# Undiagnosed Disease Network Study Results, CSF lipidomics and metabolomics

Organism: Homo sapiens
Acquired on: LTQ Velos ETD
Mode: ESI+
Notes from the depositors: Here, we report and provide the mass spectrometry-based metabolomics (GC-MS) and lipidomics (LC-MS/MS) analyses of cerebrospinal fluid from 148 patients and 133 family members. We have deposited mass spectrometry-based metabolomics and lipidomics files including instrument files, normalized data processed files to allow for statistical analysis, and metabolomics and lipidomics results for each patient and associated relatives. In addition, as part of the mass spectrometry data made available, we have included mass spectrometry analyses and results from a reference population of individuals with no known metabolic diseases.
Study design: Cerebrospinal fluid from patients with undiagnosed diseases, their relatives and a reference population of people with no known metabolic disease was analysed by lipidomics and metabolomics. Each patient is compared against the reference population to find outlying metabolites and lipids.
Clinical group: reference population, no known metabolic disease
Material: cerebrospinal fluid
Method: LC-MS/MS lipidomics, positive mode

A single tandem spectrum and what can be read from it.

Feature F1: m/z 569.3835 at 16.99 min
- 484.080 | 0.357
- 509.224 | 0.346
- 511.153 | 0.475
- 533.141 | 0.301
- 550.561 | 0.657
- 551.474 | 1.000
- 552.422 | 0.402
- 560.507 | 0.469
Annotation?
The ion is C30H58NaO6S+. Another ion of the same compound would help confirm this.
